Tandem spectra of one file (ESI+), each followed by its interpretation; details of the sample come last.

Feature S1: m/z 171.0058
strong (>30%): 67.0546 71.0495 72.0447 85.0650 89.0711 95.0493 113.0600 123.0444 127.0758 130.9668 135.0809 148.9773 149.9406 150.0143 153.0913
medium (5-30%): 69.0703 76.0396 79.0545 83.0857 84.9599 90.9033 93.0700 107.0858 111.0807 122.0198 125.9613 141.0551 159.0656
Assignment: Fragments with one fitting formula: 76.0396 C2H6NO2+. No formula scored well. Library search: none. Retention time: 1.7 min.

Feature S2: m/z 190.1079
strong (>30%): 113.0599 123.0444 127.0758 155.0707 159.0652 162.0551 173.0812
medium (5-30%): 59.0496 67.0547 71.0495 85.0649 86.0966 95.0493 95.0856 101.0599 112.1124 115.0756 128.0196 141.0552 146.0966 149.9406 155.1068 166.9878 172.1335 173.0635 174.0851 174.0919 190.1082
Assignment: Best ion formula, uncertain: C8H16NO4+. Retention time: 1.7 min.
Annotated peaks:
  190.1082 precursor
  173.0812 C8H13O4+ loss of NH3
  159.0652 C7H11O4+ loss of CH5N
  155.0707 C8H11O3+ loss of H2O + NH3
  141.0552 C7H9O3+ loss of CH7NO
  127.0758 C7H11O2+ loss of CH5NO2
  123.0444 C7H7O2+ loss of CH9NO2
  115.0756 C6H11O2+ loss of C2H5NO2
  113.0599 C6H9O2+ loss of C2H7NO2
  101.0599 C5H9O2+ loss of C3H7NO2
  95.0856 C7H11+ loss of CH5NO4
  95.0493 C6H7O+ loss of C2H9NO3
  85.0649 C5H9O+ loss of C3H7NO3
  71.0495 C4H7O+ loss of C4H9NO3
  67.0547 C5H7+ loss of C3H9NO4
  59.0496 C3H7O+ loss of C5H9NO3

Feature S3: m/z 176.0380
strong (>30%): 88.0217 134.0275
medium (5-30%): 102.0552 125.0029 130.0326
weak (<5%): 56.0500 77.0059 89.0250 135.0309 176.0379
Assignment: [M+H]+ of C6H9NO3S, probably CC(=O)N1CSCC1C(=O)O. Class: Carboxylic acids and derivatives. Retention time: 1.7 min.
Ranked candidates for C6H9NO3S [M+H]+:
  CC(=O)N1CSCC1C(=O)O: 73%
  something else: 27%
Annotated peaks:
  176.0379 precursor
  134.0275 C4H8NO2S+ loss of C2H2O
  130.0326 C5H8NOS+ loss of CH2O2
  102.0552 C4H8NO2+ loss of C2H2OS
  88.0217 C3H6NS+ loss of C3H4O3
  56.0500 C3H6N+ loss of C3H4O3S

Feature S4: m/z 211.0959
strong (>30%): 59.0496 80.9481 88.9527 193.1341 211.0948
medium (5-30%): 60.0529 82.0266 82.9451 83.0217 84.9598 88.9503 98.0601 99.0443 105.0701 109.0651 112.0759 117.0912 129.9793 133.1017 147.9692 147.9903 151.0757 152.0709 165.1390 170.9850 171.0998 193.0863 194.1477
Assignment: Precursor loses H2O to 193.0863, C2H4O2 to 151.0757. Fragments with one fitting formula: 152.0709 C8H10NO2+, 133.1017 C10H13+, 117.0912 C6H13O2+, 109.0651 C7H9O+, 105.0701 C8H9+, 99.0443 C5H7O2+, 59.0496 C3H7O+. No formula scored well. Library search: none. Retention time: 1.7 min.

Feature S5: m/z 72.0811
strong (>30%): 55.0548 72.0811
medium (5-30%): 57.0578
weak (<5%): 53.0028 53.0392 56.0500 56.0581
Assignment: Best ion formula, uncertain: C4H10N+. Retention time: 1.7 min.
Annotated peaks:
  72.0811 precursor
  55.0548 C4H7+ loss of NH3

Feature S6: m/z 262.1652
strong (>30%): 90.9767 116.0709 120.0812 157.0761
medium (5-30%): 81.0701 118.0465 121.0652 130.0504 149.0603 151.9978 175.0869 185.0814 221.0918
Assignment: Best ion formula, uncertain: C12H24NO5+. This spectrum alone may not be enough to confirm it. Retention time: 1.7 min.
Annotated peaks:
  185.0814 C9H13O4+ loss of C3H11NO
  149.0603 C9H9O2+ loss of C3H15NO3
  130.0504 C5H8NO3+ loss of C7H16O2
  121.0652 C8H9O+ loss of C4H15NO4
  120.0812 C8H10N+ loss of C4H14O5
  116.0709 C5H10NO2+ loss of C7H14O3
  81.0701 C6H9+ loss of C6H15NO5

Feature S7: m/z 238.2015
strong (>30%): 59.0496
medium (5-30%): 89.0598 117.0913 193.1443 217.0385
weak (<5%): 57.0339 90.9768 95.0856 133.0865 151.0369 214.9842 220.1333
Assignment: Ion C11H28NO4+, likely [M+NH4]+ of C11H24O4; structure open. Class: Organooxygen compounds. Retention time: 1.7 min.
Annotated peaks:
  193.1443 C9H21O4+ loss of C2H7N
  117.0913 C6H13O2+ loss of C5H15NO2
  89.0598 C4H9O2+ loss of C7H19NO2
  59.0496 C3H7O+ loss of C8H21NO3
  57.0339 C3H5O+ loss of C8H23NO3

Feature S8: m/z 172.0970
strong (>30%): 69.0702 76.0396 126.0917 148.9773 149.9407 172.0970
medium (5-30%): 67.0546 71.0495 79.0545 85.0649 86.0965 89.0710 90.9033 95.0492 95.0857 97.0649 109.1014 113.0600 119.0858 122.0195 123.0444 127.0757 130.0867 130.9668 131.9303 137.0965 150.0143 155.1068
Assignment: Ion C8H14NO3+, likely [M+H]+ of C8H13NO3; structure open. Class: Carboxylic acids and derivatives. Retention time: 1.7 min.
Annotated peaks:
  172.0970 precursor
  130.0867 C6H12NO2+ loss of C2H2O
  127.0757 C7H11O2+ loss of CH3NO
  126.0917 C7H12NO+ loss of CH2O2
  123.0444 C7H7O2+ loss of CH7NO
  113.0600 C6H9O2+ loss of C2H5NO
  97.0649 C6H9O+ loss of C2H5NO2
  95.0857 C7H11+ loss of CH3NO3
  95.0492 C6H7O+ loss of C2H7NO2
  86.0965 C5H12N+ loss of C3H2O3
  85.0649 C5H9O+ loss of C3H5NO2
  79.0545 C6H7+ loss of C2H7NO3
  76.0396 C2H6NO2+ loss of C6H8O
  71.0495 C4H7O+ loss of C4H7NO2
  69.0702 C5H9+ loss of C3H5NO3
  67.0546 C5H7+ loss of C3H7NO3

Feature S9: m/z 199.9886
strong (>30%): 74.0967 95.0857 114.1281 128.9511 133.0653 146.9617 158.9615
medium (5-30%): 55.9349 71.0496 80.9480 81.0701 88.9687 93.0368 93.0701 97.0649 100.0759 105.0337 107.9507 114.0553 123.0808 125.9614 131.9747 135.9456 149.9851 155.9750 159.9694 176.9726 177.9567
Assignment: Likely inorganic or metal-containing ion. Retention time: 1.8 min.

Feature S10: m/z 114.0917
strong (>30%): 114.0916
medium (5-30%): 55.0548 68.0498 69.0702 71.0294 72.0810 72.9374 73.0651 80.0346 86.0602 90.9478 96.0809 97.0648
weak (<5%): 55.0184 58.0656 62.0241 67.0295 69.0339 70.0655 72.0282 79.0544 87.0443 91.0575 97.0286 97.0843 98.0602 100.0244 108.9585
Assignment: The ion is C6H12NO+. Retention time: 1.8 min.
Ranked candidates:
  Caprolactam, OC1=NCCCCC1 as [M+H]+: 24%
  Aminocaproic acid, NCCCCCC(=O)O as [M+H-H2O]+: 10%
  something else: 66%
Annotated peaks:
  114.0916 precursor
  98.0602 C5H8NO+ loss of CH4
  97.0648 C6H9O+ loss of NH3
  96.0809 C6H10N+ loss of H2O
  86.0602 C4H8NO+ loss of C2H4
  79.0544 C6H7+ loss of H2O + NH3
  73.0651 C4H9O+ loss of C2H3N
  72.0810 C4H10N+ loss of C2H2O
  70.0655 C4H8N+ loss of C2H4O
  69.0702 C5H9+ loss of CH3NO
  69.0339 C4H5O+ loss of C2H7N
  68.0498 C4H6N+ loss of C2H6O
  58.0656 C3H8N+ loss of C3H4O
  55.0548 C4H7+ loss of C2H5NO
  55.0184 C3H3O+ loss of C3H9N

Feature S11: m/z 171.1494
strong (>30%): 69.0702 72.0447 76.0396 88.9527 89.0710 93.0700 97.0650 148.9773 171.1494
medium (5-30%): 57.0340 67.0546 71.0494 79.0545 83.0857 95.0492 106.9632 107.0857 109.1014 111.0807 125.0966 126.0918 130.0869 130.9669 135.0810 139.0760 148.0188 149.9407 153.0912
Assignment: Ion C9H19N2O+, likely [M+H]+ of C9H18N2O; structure open. Retention time: 1.8 min.
Annotated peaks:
  171.1494 precursor
  126.0918 C7H12NO+ loss of C2H7N
  125.0966 C8H13O+ loss of CH6N2
  111.0807 C7H11O+ loss of C2H8N2
  109.1014 C8H13+ loss of CH6N2O
  107.0857 C8H11+ loss of CH8N2O
  97.0650 C6H9O+ loss of C3H10N2
  93.0700 C7H9+ loss of C2H10N2O
  89.0710 C3H9N2O+ loss of C6H10
  83.0857 C6H11+ loss of C3H8N2O
  79.0545 C6H7+ loss of C3H12N2O
  72.0447 C3H6NO+ loss of C6H13N
  71.0494 C4H7O+ loss of C5H12N2
  69.0702 C5H9+ loss of C4H10N2O
  67.0546 C5H7+ loss of C4H12N2O
  57.0340 C3H5O+ loss of C6H14N2

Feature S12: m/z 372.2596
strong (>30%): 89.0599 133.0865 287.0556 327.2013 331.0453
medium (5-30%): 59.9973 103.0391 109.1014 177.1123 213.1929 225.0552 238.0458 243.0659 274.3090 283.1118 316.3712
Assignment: Best ion formula, uncertain: C16H38NO8+. Class: Organooxygen compounds. Retention time: 1.8 min.
Ranked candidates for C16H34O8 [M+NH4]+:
  CCOCCOCCOCCOCCOCCOCCOCCO: 48%
  something else: 52%
Annotated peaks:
  327.2013 C14H31O8+ loss of C2H7N
  177.1123 C8H17O4+ loss of C8H21NO4
  133.0865 C6H13O3+
  109.1014 C8H13+
  103.0391 C4H7O3+
  89.0599 C4H9O2+

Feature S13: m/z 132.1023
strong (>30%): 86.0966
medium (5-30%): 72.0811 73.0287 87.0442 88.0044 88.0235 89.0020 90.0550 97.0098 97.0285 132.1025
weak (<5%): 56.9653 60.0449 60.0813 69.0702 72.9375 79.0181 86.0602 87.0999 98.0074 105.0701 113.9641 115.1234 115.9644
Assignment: Tentatively Leucine, CC(C)CC(N)C(=O)O or a related isomer (C6H13NO2, [M+H]+). Class: Carboxylic acids and derivatives. Retention time: 1.8 min.
Ranked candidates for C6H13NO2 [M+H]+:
  Leucine, CC(C)CC(N)C(=O)O: 65%
  Isoleucine, CCC(C)C(N)C(=O)O: 8%
  something else: 27%
Annotated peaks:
  132.1025 precursor
  90.0550 C3H8NO2+ loss of C3H6
  87.0442 C4H7O2+ loss of C2H7N
  86.0966 C5H12N+ loss of CH2O2
  73.0287 C3H5O2+ loss of C3H9N
  72.0811 C4H10N+ loss of C2H4O2

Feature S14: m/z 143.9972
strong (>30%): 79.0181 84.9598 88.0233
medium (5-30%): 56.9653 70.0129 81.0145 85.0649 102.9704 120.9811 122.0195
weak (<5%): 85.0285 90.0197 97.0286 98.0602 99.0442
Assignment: Fragments with one fitting formula: 79.0181 C5H3O+. No formula scored well. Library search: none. Retention time: 1.8 min.

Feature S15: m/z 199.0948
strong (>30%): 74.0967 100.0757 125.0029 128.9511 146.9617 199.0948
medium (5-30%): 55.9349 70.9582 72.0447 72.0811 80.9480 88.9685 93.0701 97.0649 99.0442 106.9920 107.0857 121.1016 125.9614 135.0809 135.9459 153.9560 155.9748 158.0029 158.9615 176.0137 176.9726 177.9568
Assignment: The ion is C8H16NaO4+. Another ion of the same compound would help confirm this. Some main peaks are unassigned, so the spectrum may be mixed. Retention time: 1.9 min.

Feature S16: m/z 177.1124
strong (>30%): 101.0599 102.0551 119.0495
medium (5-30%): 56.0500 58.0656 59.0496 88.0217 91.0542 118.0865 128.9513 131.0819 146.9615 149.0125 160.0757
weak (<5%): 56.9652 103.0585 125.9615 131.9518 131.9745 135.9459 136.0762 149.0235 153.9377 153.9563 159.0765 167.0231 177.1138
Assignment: Ion C8H17O4+, likely [M+H]+ of C8H16O4; structure open. Some main peaks are unassigned, so the spectrum may be mixed. Retention time: 1.9 min.

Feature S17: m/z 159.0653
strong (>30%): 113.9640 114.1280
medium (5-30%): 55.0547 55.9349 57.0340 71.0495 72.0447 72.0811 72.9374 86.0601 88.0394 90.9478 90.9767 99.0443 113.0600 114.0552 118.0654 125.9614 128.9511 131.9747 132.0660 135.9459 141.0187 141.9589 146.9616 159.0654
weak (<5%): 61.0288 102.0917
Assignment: The ion is C7H11O4+. Possibly formed in the source. Some main peaks are unassigned, so the spectrum may be mixed. Retention time: 1.9 min.

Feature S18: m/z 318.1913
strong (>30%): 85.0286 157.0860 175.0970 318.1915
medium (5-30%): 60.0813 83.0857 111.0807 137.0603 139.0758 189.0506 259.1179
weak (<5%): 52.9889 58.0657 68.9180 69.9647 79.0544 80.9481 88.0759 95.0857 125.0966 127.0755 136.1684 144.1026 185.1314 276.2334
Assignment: Tentatively the lipid CAR 8:1;O2 (C15H27NO6, [M+H]+). Retention time: 1.9 min.
Annotated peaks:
  318.1915 precursor
  259.1179 C12H19O6+ loss of C3H9N
  175.0970 C8H15O4+ loss of C7H13NO2
  157.0860 C8H13O3+ loss of C7H15NO3
  144.1026 C7H14NO2+ loss of C8H14O4
  139.0758 C8H11O2+ loss of C7H17NO4
  137.0603 C8H9O2+ loss of C7H19NO4
  125.0966 C8H13O+ loss of C7H15NO5
  111.0807 C7H11O+
  95.0857 C7H11+
  88.0759 C4H10NO+
  85.0286 C4H5O2+
  83.0857 C6H11+
  79.0544 C6H7+
  60.0813 C3H10N+

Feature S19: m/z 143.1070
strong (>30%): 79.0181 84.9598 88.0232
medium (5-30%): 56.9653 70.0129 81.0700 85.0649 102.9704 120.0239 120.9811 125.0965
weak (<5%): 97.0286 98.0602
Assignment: Best ion formula, uncertain: C8H15O2+. This spectrum alone may not be enough to confirm it. Some main peaks are unassigned, so the spectrum may be mixed. Retention time: 1.9 min.

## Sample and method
Organism: Mus musculus
Mass spectrometer: Q Exactive
Time: 10 weeks
Material: blood plasma
Data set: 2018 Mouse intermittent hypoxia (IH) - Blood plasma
Keywords: intermittent hypoxia, Blood plasma
MassIVE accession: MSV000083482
